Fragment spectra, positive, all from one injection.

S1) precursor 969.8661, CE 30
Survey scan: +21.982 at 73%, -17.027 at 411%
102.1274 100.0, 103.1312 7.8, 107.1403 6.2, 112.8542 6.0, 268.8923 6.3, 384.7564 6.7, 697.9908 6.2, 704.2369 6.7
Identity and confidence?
Tentative composition C62H114NO6+. What was isolated is the M+1 isotope of that ion. Estimated probability 0.83. It comes off at 20.7 min.

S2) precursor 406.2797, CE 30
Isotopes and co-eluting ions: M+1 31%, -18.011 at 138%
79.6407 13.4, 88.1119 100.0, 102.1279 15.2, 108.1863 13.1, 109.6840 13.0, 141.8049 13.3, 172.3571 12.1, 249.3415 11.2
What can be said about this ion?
Tentative composition C20H40NO7+. Another ion of the same compound would help confirm this. Estimated probability 0.88. It comes off at 20.7 min.
Peak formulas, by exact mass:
- m/z 88.1119 C5H14N+
- m/z 102.1279 C6H16N+

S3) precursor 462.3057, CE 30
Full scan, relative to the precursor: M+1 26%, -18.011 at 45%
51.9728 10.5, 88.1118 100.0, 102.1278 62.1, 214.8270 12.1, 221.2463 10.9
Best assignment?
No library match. Tentative formulas, best first: C23H44NO8+, score 0.69. Fragments with one fitting formula: 102.1278 C6H16N+, 88.1118 C5H14N+. It comes off at 20.7 min.

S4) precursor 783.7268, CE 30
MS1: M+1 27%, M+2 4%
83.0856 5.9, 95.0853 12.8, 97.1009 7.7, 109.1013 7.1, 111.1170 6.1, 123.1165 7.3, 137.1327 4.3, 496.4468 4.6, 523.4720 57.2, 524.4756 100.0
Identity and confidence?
Ion formula C48H96NO6+; adduct and structure open. What was isolated is the M+1 isotope of that ion. It comes off at 20.7 min.

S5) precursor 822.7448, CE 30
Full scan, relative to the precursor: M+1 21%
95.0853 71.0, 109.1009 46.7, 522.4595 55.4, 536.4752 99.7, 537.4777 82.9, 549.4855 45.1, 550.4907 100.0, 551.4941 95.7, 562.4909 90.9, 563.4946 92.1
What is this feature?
Ion formula C51H98NO6+; adduct and structure open. What was isolated is the M+2 isotope of that ion. It comes off at 20.7 min.

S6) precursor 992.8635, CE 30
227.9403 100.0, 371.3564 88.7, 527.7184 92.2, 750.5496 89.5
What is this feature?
Tentative composition C64H114NO6+. Much of the strong signal is not assigned to this ion. It comes off at 20.7 min.

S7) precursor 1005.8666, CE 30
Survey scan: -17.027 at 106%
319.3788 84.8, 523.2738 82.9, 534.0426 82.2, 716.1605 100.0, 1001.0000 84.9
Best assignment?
Tentative composition C65H114NO6+. What was isolated is the M+1 isotope of that ion. It comes off at 20.7 min.

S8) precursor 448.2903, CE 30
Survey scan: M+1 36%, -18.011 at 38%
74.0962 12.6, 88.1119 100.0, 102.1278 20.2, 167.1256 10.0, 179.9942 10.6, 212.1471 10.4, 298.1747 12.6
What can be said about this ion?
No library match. No formula scored well. Fragments with one fitting formula: 102.1278 C6H16N+, 88.1119 C5H14N+, 74.0962 C4H12N+. It comes off at 20.7 min.

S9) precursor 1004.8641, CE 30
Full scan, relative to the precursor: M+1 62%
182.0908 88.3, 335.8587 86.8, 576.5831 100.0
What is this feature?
Tentative composition C65H114NO6+. It comes off at 20.7 min.

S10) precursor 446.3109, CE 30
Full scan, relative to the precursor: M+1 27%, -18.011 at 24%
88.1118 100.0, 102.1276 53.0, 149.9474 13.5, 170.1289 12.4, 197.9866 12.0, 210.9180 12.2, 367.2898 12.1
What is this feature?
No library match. No formula scored well. Fragments with one fitting formula: 170.1289 C8H16N3O+, 102.1276 C6H16N+, 88.1118 C5H14N+. It comes off at 20.7 min.

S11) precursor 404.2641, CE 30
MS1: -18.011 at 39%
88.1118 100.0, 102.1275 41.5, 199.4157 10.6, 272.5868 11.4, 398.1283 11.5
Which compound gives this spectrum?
Tentative composition C20H38NO7+. A better scan would help confirm this. Estimated probability 0.77. It comes off at 20.7 min.
Peak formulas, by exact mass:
- m/z 88.1118 C5H14N+
- m/z 102.1275 C6H16N+

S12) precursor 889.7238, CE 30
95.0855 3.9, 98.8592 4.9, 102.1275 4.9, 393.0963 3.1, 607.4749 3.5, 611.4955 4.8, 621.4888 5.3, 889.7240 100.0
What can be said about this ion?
Tentative composition C56H98NaO6+. Another ion of the same compound would help confirm this. The spectrum may be mixed. It comes off at 20.7 min.

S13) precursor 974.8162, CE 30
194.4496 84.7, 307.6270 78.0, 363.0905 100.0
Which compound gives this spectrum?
Tentative composition C63H108NO6+. A better scan would help confirm this. Much of the strong signal is not assigned to this ion. It comes off at 20.7 min.

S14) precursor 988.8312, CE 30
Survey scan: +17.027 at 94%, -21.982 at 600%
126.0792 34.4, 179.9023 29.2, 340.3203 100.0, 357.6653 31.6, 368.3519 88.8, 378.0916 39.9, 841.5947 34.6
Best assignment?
Tentative composition C62H111NNaO6+. Another ion of the same compound would help confirm this. Estimated probability 0.68. It comes off at 20.7 min.
Peak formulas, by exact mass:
- m/z 340.3203 C21H42NO2+
- m/z 368.3519 C23H46NO2+

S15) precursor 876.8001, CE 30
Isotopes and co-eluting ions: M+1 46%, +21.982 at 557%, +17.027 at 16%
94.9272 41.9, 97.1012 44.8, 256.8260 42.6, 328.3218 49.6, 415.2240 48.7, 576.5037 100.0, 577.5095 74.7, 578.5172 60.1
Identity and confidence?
Tentative composition C55H106NO6+. It comes off at 20.7 min.

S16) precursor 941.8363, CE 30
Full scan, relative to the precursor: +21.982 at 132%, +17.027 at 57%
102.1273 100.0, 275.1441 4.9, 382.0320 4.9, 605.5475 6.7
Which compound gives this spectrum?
Tentative composition C60H110NO6+. What was isolated is the M+1 isotope of that ion. Estimated probability 0.87. It comes off at 20.7 min.

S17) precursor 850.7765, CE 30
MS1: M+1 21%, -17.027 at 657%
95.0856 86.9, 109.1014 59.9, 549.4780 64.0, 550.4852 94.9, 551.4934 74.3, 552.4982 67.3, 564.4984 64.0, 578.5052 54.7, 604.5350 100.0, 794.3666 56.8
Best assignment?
Ion formula C53H102NO6+; adduct and structure open. What was isolated is the M+2 isotope of that ion. It comes off at 20.7 min.

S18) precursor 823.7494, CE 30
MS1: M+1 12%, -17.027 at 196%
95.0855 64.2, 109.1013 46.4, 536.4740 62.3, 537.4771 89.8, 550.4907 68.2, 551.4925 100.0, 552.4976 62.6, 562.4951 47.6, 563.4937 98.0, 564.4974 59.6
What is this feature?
Ion formula C50H99N2O6+; adduct and structure open. Another ion of the same compound would help confirm this. It comes off at 20.7 min.

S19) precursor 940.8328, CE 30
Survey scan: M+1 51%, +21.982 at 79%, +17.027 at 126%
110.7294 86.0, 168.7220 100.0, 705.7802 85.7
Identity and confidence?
Tentative composition C60H110NO6+. A better scan would help confirm this. Much of the strong signal is not assigned to this ion. It comes off at 20.7 min.

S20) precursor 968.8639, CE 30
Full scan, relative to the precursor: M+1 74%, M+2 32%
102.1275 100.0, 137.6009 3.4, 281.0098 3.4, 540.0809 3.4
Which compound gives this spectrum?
Tentative composition C62H114NO6+. Estimated probability 0.72. It comes off at 20.7 min.

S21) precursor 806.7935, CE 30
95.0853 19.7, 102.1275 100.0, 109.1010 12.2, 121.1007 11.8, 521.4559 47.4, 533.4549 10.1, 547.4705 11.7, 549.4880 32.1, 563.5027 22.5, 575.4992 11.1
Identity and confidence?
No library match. No formula scored well. Fragments with one fitting formula: 121.1007 C9H13+, 109.1010 C8H13+, 102.1275 C6H16N+, 95.0853 C7H11+. The spectrum may be mixed. It comes off at 20.7 min.

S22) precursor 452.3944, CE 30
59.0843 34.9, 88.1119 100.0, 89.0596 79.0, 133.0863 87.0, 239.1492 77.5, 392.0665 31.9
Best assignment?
Tentative composition C24H54NO6+. Estimated probability 0.80. It comes off at 20.7 min.
Peak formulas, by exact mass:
- m/z 239.1492 C10H23O6+

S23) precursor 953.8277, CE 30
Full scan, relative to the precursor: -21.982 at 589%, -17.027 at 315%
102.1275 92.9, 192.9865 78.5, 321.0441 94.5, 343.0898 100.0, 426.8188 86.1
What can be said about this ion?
Ion formula C60H109N2O6+; adduct and structure open. Another ion of the same compound would help confirm this. It comes off at 20.7 min.

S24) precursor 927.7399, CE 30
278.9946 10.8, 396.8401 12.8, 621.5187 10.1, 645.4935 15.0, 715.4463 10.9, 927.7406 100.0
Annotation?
Ion formula C59H100NaO6+; adduct and structure open. Another ion of the same compound would help confirm this. The spectrum may be mixed. It comes off at 20.7 min.

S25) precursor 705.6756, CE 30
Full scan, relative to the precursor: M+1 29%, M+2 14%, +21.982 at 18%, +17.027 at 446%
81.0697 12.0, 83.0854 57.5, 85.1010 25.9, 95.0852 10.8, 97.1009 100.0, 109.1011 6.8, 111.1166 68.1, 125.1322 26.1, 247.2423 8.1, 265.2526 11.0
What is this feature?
Tentative composition C46H89O4+. Estimated probability 0.59. It comes off at 20.7 min.
Peak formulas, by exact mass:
- m/z 81.0697 C6H9+
- m/z 83.0854 C6H11+
- m/z 85.1010 C6H13+
- m/z 95.0852 C7H11+
- m/z 97.1009 C7H13+
- m/z 109.1011 C8H13+
- m/z 111.1166 C8H15+
- m/z 125.1322 C9H17+
- m/z 247.2423 C18H31+
- m/z 265.2526 C18H33O+

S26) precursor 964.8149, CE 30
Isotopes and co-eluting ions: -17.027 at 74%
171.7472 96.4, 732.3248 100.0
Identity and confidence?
Tentative composition C62H108NO6+. What was isolated is the M+2 isotope of that ion. It comes off at 20.7 min.

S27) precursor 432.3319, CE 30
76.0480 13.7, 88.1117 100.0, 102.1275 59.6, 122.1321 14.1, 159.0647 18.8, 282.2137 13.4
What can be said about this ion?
Tentative composition C23H46NO6+. Another ion of the same compound would help confirm this. Estimated probability 0.68. The spectrum may be mixed. It comes off at 20.7 min.
Peak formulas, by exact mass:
- m/z 88.1117 C5H14N+
- m/z 102.1275 C6H16N+
- m/z 159.0647 C7H11O4+

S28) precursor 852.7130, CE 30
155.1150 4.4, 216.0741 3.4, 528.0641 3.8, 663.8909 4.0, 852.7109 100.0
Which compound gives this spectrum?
Tentative composition C53H96NaO6+. What was isolated is the M+1 isotope of that ion. The spectrum may be mixed. It comes off at 20.7 min.

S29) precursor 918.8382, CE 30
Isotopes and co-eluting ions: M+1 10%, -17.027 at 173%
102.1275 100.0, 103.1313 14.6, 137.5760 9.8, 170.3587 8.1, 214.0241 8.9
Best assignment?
Tentative composition C58H110NO6+. What was isolated is the M+2 isotope of that ion. Estimated probability 0.86. It comes off at 20.7 min.

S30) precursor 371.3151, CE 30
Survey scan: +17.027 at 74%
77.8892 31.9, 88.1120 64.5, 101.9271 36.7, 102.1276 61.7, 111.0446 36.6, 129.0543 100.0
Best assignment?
Tentatively Di(2-ethylhexyl) adipate, CCCCC(CC)COC(=O)CCCCC(=O)OCC(CC)CCCC or a related isomer (C22H42O4, [M+H]+). Much of the strong signal is not assigned to this ion. It comes off at 20.7 min.

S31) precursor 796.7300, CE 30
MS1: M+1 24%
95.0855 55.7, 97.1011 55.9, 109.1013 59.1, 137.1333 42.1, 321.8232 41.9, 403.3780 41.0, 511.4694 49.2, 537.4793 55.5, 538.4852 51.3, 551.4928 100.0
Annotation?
Tentative composition C49H96NO6+. What was isolated is the M+2 isotope of that ion. It comes off at 20.7 min.

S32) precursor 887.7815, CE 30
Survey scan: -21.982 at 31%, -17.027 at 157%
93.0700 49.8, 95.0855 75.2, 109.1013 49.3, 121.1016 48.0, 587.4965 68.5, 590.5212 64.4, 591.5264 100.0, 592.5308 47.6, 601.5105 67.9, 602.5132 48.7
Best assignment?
Ion formula C55H103N2O6+; adduct and structure open. Another ion of the same compound would help confirm this. Estimated probability 0.93. It comes off at 20.7 min.
Peak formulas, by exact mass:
- m/z 93.0700 C7H9+
- m/z 95.0855 C7H11+
- m/z 109.1013 C8H13+
- m/z 121.1016 C9H13+
- m/z 602.5132 C38H68NO4+

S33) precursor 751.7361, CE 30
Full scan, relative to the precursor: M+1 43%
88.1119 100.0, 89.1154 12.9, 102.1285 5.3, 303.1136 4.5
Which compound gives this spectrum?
Tentative composition C48H96NO4+. What was isolated is the M+1 isotope of that ion. Estimated probability 0.77. It comes off at 20.7 min.

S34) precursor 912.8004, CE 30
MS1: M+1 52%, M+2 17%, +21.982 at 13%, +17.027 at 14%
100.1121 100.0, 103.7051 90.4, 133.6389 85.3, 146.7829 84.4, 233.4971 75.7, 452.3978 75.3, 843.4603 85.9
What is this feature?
Tentative composition C58H106NO6+. Much of the strong signal is not assigned to this ion. It comes off at 20.7 min.

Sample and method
Organism or sample type: Caenorhabditis elegans
MS platform: Thermo Orbitrap ID-X Tribrid
This injection: genotype: osm-8(dr170) mutant; method: positive mode lipidomics, C18; time: day 1 adult; medium: NGM plates with OP50, 51 mM NaCl; material: whole worms (day 1 adults); sample source: C.Elegans tissue
Study: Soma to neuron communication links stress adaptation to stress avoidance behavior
